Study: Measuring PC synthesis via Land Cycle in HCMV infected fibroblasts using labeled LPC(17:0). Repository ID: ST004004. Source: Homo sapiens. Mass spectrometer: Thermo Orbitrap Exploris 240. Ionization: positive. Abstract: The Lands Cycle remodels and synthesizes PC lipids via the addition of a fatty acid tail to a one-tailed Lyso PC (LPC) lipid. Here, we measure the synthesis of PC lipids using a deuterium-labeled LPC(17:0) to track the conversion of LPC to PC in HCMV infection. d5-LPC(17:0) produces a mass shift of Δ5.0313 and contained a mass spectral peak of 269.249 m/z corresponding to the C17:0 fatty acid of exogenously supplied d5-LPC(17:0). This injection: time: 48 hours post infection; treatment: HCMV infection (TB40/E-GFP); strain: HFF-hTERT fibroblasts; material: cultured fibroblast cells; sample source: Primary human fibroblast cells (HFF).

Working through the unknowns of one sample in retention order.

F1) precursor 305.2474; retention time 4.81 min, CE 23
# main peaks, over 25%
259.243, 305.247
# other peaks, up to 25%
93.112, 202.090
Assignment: The ion is C20H33O2+.

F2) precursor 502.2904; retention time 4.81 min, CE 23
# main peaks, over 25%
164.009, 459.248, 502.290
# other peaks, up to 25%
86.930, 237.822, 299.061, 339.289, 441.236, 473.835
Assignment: Likely formula C23H46NO7P ([M+Na]+, ion C23H46NNaO7P+). Class: Glycerophospholipids. The spectrum may be mixed.
Assigned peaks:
  502.290: C23H46NNaO7P+ (precursor)
  459.248: C21H41NaO7P+ loss of C2H5N
  441.236: C21H39NaO6P+ loss of C2H7NO
  339.289: C21H39O3+ loss of C2H7NNaO4P
  164.009: C2H8NNaO4P+

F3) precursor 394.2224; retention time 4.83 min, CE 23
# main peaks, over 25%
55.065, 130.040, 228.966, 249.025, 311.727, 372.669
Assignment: Tentative composition C21H32NO6+. A better scan would help confirm this. Much of the strong signal is not assigned to this ion.

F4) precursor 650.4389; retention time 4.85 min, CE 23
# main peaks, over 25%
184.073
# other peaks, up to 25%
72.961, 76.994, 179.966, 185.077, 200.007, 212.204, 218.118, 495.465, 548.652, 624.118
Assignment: Likely formula C33H64NO9P ([M+H]+, ion C33H65NO9P+).
Assigned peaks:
  184.073: C5H15NO4P+

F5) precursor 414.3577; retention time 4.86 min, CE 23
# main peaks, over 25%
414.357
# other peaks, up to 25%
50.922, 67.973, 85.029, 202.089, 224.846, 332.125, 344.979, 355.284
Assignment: Tentative composition C24H48NO4+.

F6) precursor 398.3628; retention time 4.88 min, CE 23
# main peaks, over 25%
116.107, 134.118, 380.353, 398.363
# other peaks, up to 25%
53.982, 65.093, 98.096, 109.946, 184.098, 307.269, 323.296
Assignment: Tentatively the lipid FA 18:1 amide of diisopropanolamine (C24H47NO3, [M+H]+).
Assigned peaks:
  398.363: C24H48NO3+ (precursor)
  380.353: C24H46NO2+ loss of H2O
  134.118: C6H16NO2+
  116.107: C6H14NO+
  98.096: C6H12N+

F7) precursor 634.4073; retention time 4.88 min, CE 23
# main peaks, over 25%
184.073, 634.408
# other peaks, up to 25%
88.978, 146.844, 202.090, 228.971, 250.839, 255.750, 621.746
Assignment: Probably PS 26:0, C32H62NO10P, as [M+H-H2O]+.
Assigned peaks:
  634.408: C32H61NO9P+ (precursor)
  184.073: C5H15NO4P+

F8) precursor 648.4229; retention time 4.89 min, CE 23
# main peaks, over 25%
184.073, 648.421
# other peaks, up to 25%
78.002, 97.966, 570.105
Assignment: Likely formula C33H64NO10P ([M+H-H2O]+, ion C33H63NO9P+).
Assigned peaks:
  648.421: C33H63NO9P+ (precursor)
  184.073: C5H15NO4P+

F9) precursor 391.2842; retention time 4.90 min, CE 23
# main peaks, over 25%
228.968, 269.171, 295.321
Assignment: Tentative composition C24H39O4+. A better scan would help confirm this. Much of the strong signal is not assigned to this ion.

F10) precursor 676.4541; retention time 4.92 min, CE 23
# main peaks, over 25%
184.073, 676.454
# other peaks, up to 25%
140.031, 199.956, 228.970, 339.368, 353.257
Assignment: Likely formula C35H66NO9P ([M+H]+, ion C35H67NO9P+).
Assigned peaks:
  676.454: C35H67NO9P+ (precursor)
  184.073: C5H15NO4P+

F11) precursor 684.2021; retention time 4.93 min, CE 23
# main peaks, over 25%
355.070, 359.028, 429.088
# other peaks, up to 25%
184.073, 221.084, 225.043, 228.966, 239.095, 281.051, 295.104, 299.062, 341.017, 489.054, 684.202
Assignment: Reads as siloxane background ion.

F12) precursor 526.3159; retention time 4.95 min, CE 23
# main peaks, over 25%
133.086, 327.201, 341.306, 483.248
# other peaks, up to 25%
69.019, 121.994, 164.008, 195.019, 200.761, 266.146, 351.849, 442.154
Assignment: Tentative composition C31H44NO6+. The call may need more than this one scan. The spectrum may be mixed.

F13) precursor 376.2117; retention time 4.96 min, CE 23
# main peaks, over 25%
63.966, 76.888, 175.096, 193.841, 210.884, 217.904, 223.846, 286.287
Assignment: Tentative composition C21H30NO5+. A better scan would help confirm this.

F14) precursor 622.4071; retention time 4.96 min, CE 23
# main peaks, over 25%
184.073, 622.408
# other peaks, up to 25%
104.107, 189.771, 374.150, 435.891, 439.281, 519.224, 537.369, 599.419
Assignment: Tentatively the lipid PC 23:1;O (C31H60NO9P, [M+H]+).
Assigned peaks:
  622.408: C31H61NO9P+ (precursor)
  184.073: C5H15NO4P+
  104.107: C5H14NO+

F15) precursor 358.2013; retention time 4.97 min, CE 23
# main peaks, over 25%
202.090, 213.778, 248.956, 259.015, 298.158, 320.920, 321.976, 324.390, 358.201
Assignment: Tentative composition C21H28NO4+. A better scan would help confirm this.
